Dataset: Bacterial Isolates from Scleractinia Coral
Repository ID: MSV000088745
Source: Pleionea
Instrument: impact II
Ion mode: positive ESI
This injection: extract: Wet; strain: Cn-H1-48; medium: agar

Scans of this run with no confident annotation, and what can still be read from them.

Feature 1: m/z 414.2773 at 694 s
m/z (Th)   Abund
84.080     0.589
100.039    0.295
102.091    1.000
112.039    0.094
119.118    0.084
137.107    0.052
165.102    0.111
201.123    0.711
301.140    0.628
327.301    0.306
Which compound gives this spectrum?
Small ions: 137.107 C8H13N2+, 119.118 C5H15N2O+, 112.039 C5H6NO2+, 100.039 C4H6NO2+, 84.080 C5H10N+.

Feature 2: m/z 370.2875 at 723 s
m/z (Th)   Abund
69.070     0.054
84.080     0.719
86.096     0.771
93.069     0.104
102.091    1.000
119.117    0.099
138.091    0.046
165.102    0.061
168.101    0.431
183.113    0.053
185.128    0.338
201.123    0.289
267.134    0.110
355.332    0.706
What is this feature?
Small ions: 119.117 C5H15N2O+, 86.096 C5H12N+, 84.080 C5H10N+, 69.070 C5H9+.

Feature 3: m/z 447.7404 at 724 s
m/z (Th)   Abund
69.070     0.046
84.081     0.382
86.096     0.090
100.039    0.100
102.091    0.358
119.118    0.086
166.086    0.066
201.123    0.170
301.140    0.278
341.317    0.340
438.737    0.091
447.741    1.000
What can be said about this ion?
Small ions: 119.118 C5H15N2O+, 100.039 C4H6NO2+, 86.096 C5H12N+, 84.081 C5H10N+, 69.070 C5H9+.

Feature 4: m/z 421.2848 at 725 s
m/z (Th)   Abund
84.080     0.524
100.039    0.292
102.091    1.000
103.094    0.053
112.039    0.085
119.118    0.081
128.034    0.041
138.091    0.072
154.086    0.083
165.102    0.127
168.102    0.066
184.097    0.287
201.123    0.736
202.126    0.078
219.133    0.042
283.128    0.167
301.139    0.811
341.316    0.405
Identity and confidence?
Small ions: 119.118 C5H15N2O+, 112.039 C5H6NO2+, 100.039 C4H6NO2+, 84.080 C5H10N+.

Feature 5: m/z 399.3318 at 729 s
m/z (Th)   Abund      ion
70.064     0.134      C4H8N+
84.080     0.236      C5H10N+
86.096     0.052      C5H12N+
112.087    0.095      C5H10N3+
116.070    0.205      C5H10NO2+
130.087    0.125
158.092    0.186      C6H12N3O2+
175.119    0.164      C6H15N4O2+
340.284    0.052      C20H38NO3+ (CH5N3 lost)
397.343    0.214
399.333    1.000      precursor
What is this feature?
Tentatively CCCCCCCCCCCCCCCC(=O)NC(CCN=C(N)N)C(=O)O or a related isomer (C21H42N4O3, [M+H]+). Class: Carboxylic acids and derivatives.

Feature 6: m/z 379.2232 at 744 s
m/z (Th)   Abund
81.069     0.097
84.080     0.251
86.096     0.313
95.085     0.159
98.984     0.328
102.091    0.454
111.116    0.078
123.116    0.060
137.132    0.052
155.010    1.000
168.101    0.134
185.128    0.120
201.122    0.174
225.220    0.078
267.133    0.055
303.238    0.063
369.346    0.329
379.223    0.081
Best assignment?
Small ions: 137.132 C10H17+, 123.116 C9H15+, 111.116 C8H15+, 95.085 C7H11+, 86.096 C5H12N+, 84.080 C5H10N+, 81.069 C6H9+.

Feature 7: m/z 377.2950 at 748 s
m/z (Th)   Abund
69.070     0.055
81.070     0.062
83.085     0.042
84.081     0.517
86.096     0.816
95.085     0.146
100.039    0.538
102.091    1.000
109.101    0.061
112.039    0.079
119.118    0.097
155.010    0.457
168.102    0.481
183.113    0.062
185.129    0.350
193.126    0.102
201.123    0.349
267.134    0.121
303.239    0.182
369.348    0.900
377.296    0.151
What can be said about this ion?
Small ions: 119.118 C5H15N2O+, 112.039 C5H6NO2+, 109.101 C8H13+, 100.039 C4H6NO2+, 95.085 C7H11+, 86.096 C5H12N+, 84.081 C5H10N+, 81.070 C6H9+, 69.070 C5H9+.

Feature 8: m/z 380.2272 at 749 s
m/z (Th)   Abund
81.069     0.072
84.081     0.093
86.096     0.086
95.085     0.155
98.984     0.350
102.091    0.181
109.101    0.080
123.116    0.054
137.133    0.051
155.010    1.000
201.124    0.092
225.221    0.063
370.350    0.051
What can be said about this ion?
Small ions: 137.133 C10H17+, 123.116 C9H15+, 109.101 C8H13+, 95.085 C7H11+, 86.096 C5H12N+, 84.081 C5H10N+, 81.069 C6H9+.

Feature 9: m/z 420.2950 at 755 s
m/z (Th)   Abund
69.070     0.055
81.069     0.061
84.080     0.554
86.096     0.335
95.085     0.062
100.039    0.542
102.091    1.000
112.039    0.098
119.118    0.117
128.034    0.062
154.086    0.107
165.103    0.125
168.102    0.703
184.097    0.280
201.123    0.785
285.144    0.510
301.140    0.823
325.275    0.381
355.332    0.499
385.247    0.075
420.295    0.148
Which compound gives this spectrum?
Small ions: 128.034 C5H6NO3+, 119.118 C5H15N2O+, 112.039 C5H6NO2+, 100.039 C4H6NO2+, 95.085 C7H11+, 86.096 C5H12N+, 84.080 C5H10N+, 81.069 C6H9+, 69.070 C5H9+.

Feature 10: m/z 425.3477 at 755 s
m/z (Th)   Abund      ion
70.065     0.218      C4H8N+
83.086     0.088      C6H11+
84.081     0.523      C5H10N+
95.085     0.133      C7H11+
100.039    0.280      C4H6NO2+
102.091    0.967      C5H12NO+
109.101    0.050      C8H13+
112.087    0.127      C5H10N3+
116.071    0.286      C5H10NO2+
121.101    0.057      C9H13+
138.091    0.073      C8H12NO+
158.093    0.238      C6H12N3O2+
175.119    0.213      C6H15N4O2+
201.124    0.887      C9H17N2O3+
202.128    0.072
301.140    0.884
325.274    0.450      C20H37O3+
355.333    0.463      C21H43N2O2+ (C2H2N2O lost)
425.349    1.000      precursor
Best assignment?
C23H45N4O3+; most likely C23H44N4O3 as [M+H]+. No structure assigned. Class: Carboxylic acids and derivatives. This scan alone may not settle the call.

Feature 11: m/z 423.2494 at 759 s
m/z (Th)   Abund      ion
69.070     0.084      C5H9+
83.085     0.195      C6H11+
86.096     0.059
95.085     0.235      C7H11+
98.984     0.595      H4O4P+
102.091    0.318
109.101    0.130      C8H13+
111.116    0.054      C8H15+
121.101    0.111      C9H13+
135.116    0.084      C10H15+
149.132    0.046      C11H17+
155.010    0.705      C3H8O5P+
168.102    0.091
173.021    0.097      C3H10O6P+
184.096    0.067
201.122    0.188
251.236    0.316      C17H31O+
301.138    0.108
325.273    1.000      C20H37O3+ (H3PO4 lost)
355.331    0.071
405.238    0.260      C20H38O6P+ (H2O lost)
What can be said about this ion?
Tentatively the lipid LPA 17:1 (C20H39O7P, [M+H]+).

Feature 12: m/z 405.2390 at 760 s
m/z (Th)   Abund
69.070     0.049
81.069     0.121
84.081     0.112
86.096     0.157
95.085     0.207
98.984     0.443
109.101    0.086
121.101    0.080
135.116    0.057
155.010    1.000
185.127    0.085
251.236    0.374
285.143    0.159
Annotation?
Small ions: 135.116 C10H15+, 121.101 C9H13+, 109.101 C8H13+, 95.085 C7H11+, 86.096 C5H12N+, 84.081 C5H10N+, 81.069 C6H9+.

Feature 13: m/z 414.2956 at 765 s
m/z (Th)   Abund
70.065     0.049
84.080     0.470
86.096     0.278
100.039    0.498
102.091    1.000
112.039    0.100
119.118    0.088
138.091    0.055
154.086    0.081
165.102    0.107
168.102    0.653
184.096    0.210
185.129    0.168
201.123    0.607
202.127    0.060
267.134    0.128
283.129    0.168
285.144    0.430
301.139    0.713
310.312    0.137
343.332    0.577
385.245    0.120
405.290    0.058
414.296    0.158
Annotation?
Small ions: 154.086 C8H12NO2+, 119.118 C5H15N2O+, 112.039 C5H6NO2+, 100.039 C4H6NO2+, 86.096 C5H12N+, 84.080 C5H10N+.

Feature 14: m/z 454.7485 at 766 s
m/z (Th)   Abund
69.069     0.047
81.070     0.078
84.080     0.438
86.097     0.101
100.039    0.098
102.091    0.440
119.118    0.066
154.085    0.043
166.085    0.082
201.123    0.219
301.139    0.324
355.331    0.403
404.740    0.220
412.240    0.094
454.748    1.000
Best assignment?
Small ions: 119.118 C5H15N2O+, 100.039 C4H6NO2+, 86.097 C5H12N+, 84.080 C5H10N+, 81.070 C6H9+, 69.069 C5H9+.

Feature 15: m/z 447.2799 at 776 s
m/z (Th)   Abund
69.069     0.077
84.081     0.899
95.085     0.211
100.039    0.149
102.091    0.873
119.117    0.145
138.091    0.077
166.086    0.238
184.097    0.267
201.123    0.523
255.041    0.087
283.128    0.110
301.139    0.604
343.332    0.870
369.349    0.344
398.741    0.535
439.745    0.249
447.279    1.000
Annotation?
Small ions: 119.117 C5H15N2O+, 100.039 C4H6NO2+, 95.085 C7H11+, 84.081 C5H10N+, 69.069 C5H9+.

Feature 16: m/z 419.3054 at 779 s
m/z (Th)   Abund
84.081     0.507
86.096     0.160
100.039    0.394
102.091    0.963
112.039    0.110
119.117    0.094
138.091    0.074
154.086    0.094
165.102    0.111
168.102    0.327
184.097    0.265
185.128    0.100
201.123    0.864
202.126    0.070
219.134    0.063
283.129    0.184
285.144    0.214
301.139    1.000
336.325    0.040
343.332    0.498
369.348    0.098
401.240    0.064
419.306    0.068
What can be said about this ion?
Small ions: 119.117 C5H15N2O+, 112.039 C5H6NO2+, 100.039 C4H6NO2+, 86.096 C5H12N+, 84.081 C5H10N+.
